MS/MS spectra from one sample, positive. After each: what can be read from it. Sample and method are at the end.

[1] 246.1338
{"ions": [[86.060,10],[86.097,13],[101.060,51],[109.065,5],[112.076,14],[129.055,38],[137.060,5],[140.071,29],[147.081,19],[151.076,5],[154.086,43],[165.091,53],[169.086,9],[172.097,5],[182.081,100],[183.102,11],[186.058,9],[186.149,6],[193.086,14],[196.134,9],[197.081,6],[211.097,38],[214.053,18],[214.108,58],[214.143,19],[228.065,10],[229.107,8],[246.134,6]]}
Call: Ion C11H20NO5+, likely [M+H]+ of C11H19NO5; structure open. Estimated probability 0.84. RT = 252 s.
Peaks: m/z 86.060 C4H8NO+ | m/z 86.097 C5H12N+ | m/z 101.060 C5H9O2+ | m/z 109.065 C7H9O+ | m/z 112.076 C6H10NO+ | m/z 129.055 C6H9O3+ | m/z 137.060 C8H9O2+ | m/z 140.071 C7H10NO2+ | m/z 147.081 C10H11O+ | m/z 151.076 C9H11O2+ | m/z 154.086 C8H12NO2+ | m/z 165.091 C10H13O2+ | m/z 169.086 C9H13O3+ | m/z 172.097 C8H14NO3+ | m/z 182.081 C9H12NO3+ | m/z 183.102 C10H15O3+ | m/z 193.086 C11H13O3+ | m/z 197.081 C10H13O4+ | m/z 211.097 C11H15O4+ | m/z 214.108 C10H16NO4+ | m/z 229.107 C11H17O5+ | m/z 246.134 C11H20NO5+ precursor

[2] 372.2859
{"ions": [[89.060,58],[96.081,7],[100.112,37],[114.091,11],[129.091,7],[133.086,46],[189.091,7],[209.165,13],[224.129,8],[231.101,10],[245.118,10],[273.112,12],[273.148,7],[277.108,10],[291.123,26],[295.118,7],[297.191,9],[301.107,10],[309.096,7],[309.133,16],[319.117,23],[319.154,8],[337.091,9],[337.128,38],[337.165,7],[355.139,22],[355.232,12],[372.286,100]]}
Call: Composition C19H38N3O4+; not identified further. A better scan would help confirm this. RT = 253 s

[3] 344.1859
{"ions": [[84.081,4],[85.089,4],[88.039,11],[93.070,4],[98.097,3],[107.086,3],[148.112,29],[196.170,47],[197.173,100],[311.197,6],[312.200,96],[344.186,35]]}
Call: Ion formula probably C20H26NO4+. Some main peaks are unassigned, so the spectrum may be mixed. RT = 253 s

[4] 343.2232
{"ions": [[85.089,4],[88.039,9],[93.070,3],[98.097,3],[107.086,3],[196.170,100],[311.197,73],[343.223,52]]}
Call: Ion formula probably C17H31N2O5+. A better scan would help confirm this. Estimated probability 0.80. RT = 254 s.
Peaks: m/z 88.039 C3H6NO2+ | m/z 196.170 C12H22NO+ | m/z 311.197 C16H27N2O4+ | m/z 343.223 C17H31N2O5+ precursor

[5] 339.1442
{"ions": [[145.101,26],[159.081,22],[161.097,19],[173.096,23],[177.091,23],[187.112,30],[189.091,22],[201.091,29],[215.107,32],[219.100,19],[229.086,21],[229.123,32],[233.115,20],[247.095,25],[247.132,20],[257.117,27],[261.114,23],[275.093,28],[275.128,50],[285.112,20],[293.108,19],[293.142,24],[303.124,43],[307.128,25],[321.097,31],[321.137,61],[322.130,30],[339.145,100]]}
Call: Ion C17H23O7+, likely [M+H]+ of C17H22O7; structure open. Estimated probability 0.93. RT = 255 s.
Peaks: m/z 145.101 C11H13+ | m/z 159.081 C11H11O+ | m/z 161.097 C11H13O+ | m/z 173.096 C12H13O+ | m/z 177.091 C11H13O2+ | m/z 187.112 C13H15O+ | m/z 189.091 C12H13O2+ | m/z 201.091 C13H13O2+ | m/z 215.107 C14H15O2+ | m/z 229.086 C14H13O3+ | m/z 229.123 C15H17O2+ | m/z 257.117 C16H17O3+ | m/z 275.093 C15H15O5+ | m/z 275.128 C16H19O4+ | m/z 285.112 C17H17O4+ | m/z 303.124 C17H19O5+ | m/z 339.145 C17H23O7+ precursor

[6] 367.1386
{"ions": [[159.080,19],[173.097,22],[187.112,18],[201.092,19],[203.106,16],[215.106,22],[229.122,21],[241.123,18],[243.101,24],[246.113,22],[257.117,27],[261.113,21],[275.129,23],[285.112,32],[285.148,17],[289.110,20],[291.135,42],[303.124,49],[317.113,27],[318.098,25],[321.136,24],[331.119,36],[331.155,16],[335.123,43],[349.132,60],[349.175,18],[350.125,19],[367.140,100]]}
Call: Ion C18H23O8+, likely [M+H]+ of C18H22O8; structure open. Estimated probability 0.92. RT = 256 s.
Peaks: m/z 159.080 C11H11O+ | m/z 173.097 C12H13O+ | m/z 187.112 C13H15O+ | m/z 201.092 C13H13O2+ | m/z 203.106 C13H15O2+ | m/z 215.106 C14H15O2+ | m/z 229.122 C15H17O2+ | m/z 241.123 C16H17O2+ | m/z 243.101 C15H15O3+ | m/z 257.117 C16H17O3+ | m/z 261.113 C15H17O4+ | m/z 275.129 C16H19O4+ | m/z 285.112 C17H17O4+ | m/z 303.124 C17H19O5+ | m/z 331.119 C18H19O6+ | m/z 367.140 C18H23O8+ precursor

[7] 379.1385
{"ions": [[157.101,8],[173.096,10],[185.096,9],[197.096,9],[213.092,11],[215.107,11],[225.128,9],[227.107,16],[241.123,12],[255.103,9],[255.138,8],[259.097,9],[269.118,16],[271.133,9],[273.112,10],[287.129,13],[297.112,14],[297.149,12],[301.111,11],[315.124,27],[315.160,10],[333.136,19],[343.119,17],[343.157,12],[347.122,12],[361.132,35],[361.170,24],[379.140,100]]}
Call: Composition C19H23O8+; not identified further. Estimated probability 0.98. RT = 256 s.
Peaks: m/z 157.101 C12H13+ | m/z 173.096 C12H13O+ | m/z 185.096 C13H13O+ | m/z 197.096 C14H13O+ | m/z 215.107 C14H15O2+ | m/z 225.128 C16H17O+ | m/z 227.107 C15H15O2+ | m/z 241.123 C16H17O2+ | m/z 255.103 C16H15O3+ | m/z 255.138 C17H19O2+ | m/z 259.097 C15H15O4+ | m/z 269.118 C17H17O3+ | m/z 271.133 C17H19O3+ | m/z 273.112 C16H17O4+ | m/z 287.129 C17H19O4+ | m/z 297.112 C18H17O4+ | m/z 315.124 C18H19O5+ | m/z 379.140 C19H23O8+ precursor

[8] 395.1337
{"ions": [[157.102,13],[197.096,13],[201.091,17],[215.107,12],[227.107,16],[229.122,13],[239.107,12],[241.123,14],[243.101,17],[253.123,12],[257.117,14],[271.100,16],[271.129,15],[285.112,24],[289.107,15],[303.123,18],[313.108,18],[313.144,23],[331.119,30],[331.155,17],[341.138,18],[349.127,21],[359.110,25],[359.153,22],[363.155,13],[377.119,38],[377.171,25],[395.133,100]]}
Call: Ion C19H23O9+, likely [M+H]+ of C19H22O9; structure open. Estimated probability 0.87. RT = 258 s.
Peaks: m/z 157.102 C12H13+ | m/z 197.096 C14H13O+ | m/z 201.091 C13H13O2+ | m/z 215.107 C14H15O2+ | m/z 227.107 C15H15O2+ | m/z 229.122 C15H17O2+ | m/z 239.107 C16H15O2+ | m/z 241.123 C16H17O2+ | m/z 243.101 C15H15O3+ | m/z 253.123 C17H17O2+ | m/z 257.117 C16H17O3+ | m/z 285.112 C17H17O4+ | m/z 289.107 C16H17O5+ | m/z 303.123 C17H19O5+ | m/z 313.108 C18H17O5+ | m/z 395.133 C19H23O9+ precursor

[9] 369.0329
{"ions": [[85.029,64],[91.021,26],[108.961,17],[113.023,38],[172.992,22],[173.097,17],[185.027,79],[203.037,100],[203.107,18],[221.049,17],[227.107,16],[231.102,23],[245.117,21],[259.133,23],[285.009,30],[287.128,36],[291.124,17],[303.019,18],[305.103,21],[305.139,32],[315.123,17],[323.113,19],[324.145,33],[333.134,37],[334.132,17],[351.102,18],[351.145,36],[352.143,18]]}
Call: By mass alone: 113.023 C5H5O3+, 85.029 C4H5O2+. Formula: undetermined. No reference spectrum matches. RT = 259 s

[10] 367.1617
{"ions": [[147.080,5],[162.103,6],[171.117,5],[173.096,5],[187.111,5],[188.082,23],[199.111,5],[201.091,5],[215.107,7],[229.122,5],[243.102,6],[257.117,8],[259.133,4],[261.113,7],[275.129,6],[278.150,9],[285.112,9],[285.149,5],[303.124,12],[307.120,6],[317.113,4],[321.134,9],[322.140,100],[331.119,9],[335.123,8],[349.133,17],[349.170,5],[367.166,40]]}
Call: Ion formula probably C16H23N4O6+. A better scan would help confirm this. Estimated probability 0.74. RT = 261 s.
Peaks: m/z 147.080 C10H11O+ | m/z 162.103 C9H12N3+ | m/z 171.117 C13H15+ | m/z 173.096 C12H13O+ | m/z 187.111 C13H15O+ | m/z 188.082 C10H10N3O+ | m/z 199.111 C14H15O+ | m/z 201.091 C13H13O2+ | m/z 215.107 C14H15O2+ | m/z 278.150 C14H20N3O3+ | m/z 322.140 C15H20N3O5+

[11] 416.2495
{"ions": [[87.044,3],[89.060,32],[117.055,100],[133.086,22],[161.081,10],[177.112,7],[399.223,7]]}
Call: [M+NH4]+ of C17H34O10; a weak lead is COC(=O)COCCOCCOCCOCCOCCOCCOCCO or something close to it. Estimated probability 0.52. RT = 262 s.
Structure candidates for C17H34O10 [M+NH4]+, most likely first: COC(=O)COCCOCCOCCOCCOCCOCCOCCO, p=38% | other, p=62%
Peaks: m/z 89.060 C4H9O2+ | m/z 117.055 C5H9O3+ | m/z 133.086 C6H13O3+ | m/z 161.081 C7H13O4+ | m/z 177.112 C8H17O4+ | m/z 399.223 C17H35O10+

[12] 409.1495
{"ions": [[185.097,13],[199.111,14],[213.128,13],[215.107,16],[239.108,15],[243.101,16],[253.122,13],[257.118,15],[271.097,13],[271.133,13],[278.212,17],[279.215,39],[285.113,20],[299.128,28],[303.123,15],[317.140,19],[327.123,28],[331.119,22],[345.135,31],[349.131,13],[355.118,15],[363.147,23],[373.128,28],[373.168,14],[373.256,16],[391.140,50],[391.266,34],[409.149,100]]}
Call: [M+H]+ of C20H24O9; a weak lead is Eurycomanone, C=C1C(O)C2(O)OCC34C(CC5C(C)=CC(=O)C(O)C5(C)C23)OC(=O)C(O)C14O or something close to it. Estimated probability 0.53. RT = 263 s.
Peaks: m/z 185.097 C13H13O+ | m/z 199.111 C14H15O+ | m/z 213.128 C15H17O+ | m/z 215.107 C14H15O2+ | m/z 243.101 C15H15O3+ | m/z 253.122 C17H17O2+ | m/z 257.118 C16H17O3+ | m/z 271.097 C16H15O4+ | m/z 271.133 C17H19O3+ | m/z 285.113 C17H17O4+ | m/z 299.128 C18H19O4+ | m/z 303.123 C17H19O5+ | m/z 327.123 C19H19O5+ | m/z 355.118 C20H19O6+ | m/z 373.128 C20H21O7+ | m/z 391.140 C20H23O8+ | m/z 409.149 C20H25O9+ precursor

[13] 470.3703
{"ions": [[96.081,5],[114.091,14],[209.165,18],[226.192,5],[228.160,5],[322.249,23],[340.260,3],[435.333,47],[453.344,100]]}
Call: Tentatively O=C1CCCCCNC(=O)CCCCCNC(=O)CCCCCNC(=O)CCCCCN1 (C24H44N4O4, [M+NH4]+). Estimated probability 0.63. RT = 267 s.
Structure candidates for C24H44N4O4 [M+NH4]+, most likely first: O=C1CCCCCNC(=O)CCCCCNC(=O)CCCCCNC(=O)CCCCCN1, p=63% | other, p=37%
Peaks: m/z 96.081 C6H10N+ | m/z 114.091 C6H12NO+ | m/z 209.165 C12H21N2O+ | m/z 226.192 C12H24N3O+ | m/z 228.160 C12H22NO3+ | m/z 322.249 C18H32N3O2+ | m/z 435.333 C24H43N4O3+ | m/z 453.344 C24H45N4O4+

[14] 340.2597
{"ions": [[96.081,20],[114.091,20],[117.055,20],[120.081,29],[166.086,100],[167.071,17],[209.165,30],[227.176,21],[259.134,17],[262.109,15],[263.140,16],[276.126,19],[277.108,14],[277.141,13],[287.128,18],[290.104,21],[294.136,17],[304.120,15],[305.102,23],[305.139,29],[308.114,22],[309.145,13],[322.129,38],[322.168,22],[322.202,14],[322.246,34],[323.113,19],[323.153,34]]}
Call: Composition C18H34N3O3+; not identified further. A better scan would help confirm this. RT = 267 s

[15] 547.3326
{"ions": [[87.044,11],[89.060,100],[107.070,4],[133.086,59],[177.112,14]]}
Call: [M+H]+ of C24H50O13, probably dodecaethylene glycol, OCCOCCOCCOCCOCCOCCOCCOCCOCCOCCOCCOCCO. Likely class: Organooxygen compounds. Estimated probability 0.84. RT = 268 s.
Structure candidates for C24H50O13 [M+H]+, most likely first: dodecaethylene glycol, OCCOCCOCCOCCOCCOCCOCCOCCOCCOCCOCCOCCO, p=84% | other, p=16%
Peaks: m/z 87.044 C4H7O2+ | m/z 89.060 C4H9O2+ | m/z 133.086 C6H13O3+ | m/z 177.112 C8H17O4+

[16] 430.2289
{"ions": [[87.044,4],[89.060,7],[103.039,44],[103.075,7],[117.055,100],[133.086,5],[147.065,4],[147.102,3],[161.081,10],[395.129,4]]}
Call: [M+NH4]+ of C17H32O11, probably COC(=O)COCCOCCOCCOCCOCCOCCOCC(=O)O. Likely class: Carboxylic acids and derivatives. Estimated probability 0.74. RT = 270 s.
Structure candidates for C17H32O11 [M+NH4]+, most likely first: COC(=O)COCCOCCOCCOCCOCCOCCOCC(=O)O, p=74% | other, p=26%
Peaks: m/z 89.060 C4H9O2+ | m/z 103.039 C4H7O3+ | m/z 103.075 C5H11O2+ | m/z 117.055 C5H9O3+ | m/z 133.086 C6H13O3+ | m/z 147.065 C6H11O4+ | m/z 161.081 C7H13O4+

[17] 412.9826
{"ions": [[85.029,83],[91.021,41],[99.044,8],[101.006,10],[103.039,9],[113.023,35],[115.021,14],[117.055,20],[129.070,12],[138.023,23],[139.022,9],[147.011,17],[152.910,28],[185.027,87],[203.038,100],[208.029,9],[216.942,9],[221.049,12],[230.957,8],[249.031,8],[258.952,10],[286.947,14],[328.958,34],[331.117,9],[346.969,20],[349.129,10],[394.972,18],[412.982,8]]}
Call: Likely metal adduct ion. Estimated probability 0.55. RT = 270 s

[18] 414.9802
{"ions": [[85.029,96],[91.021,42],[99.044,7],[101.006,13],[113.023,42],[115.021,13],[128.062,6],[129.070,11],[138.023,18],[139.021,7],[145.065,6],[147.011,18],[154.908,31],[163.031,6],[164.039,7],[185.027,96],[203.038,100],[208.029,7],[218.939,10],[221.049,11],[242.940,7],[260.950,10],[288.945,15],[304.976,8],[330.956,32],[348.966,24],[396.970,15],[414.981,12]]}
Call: Losses from the precursor: H2O to 396.970. By mass alone: 129.070 C10H9+, 113.023 C5H5O3+, 99.044 C5H7O2+, 85.029 C4H5O2+. Ranked ion formulas (unconfirmed): C15H13O8P2S+ 0.19. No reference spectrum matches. RT = 271 s

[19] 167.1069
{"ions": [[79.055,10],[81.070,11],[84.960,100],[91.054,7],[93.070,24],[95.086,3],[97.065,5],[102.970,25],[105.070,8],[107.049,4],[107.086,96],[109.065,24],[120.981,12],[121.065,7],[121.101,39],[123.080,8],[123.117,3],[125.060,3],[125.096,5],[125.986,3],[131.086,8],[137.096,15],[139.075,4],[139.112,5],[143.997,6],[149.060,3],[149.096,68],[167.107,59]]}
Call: Composition C10H15O2+; not identified further. Estimated probability 1.00. RT = 273 s.
Peaks: m/z 79.055 C6H7+ | m/z 81.070 C6H9+ | m/z 91.054 C7H7+ | m/z 93.070 C7H9+ | m/z 97.065 C6H9O+ | m/z 105.070 C8H9+ | m/z 107.049 C7H7O+ | m/z 107.086 C8H11+ | m/z 109.065 C7H9O+ | m/z 121.065 C8H9O+ | m/z 121.101 C9H13+ | m/z 125.096 C8H13O+ | m/z 131.086 C10H11+ | m/z 137.096 C9H13O+ | m/z 139.075 C8H11O2+ | m/z 139.112 C9H15O+ | m/z 149.096 C10H13O+ | m/z 167.107 C10H15O2+ precursor

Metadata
Source given for the study: environmental samples
Mass spectrometer: Q Exactive
Extract: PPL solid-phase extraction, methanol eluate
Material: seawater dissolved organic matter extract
Setting: dark incubation experiment
Study: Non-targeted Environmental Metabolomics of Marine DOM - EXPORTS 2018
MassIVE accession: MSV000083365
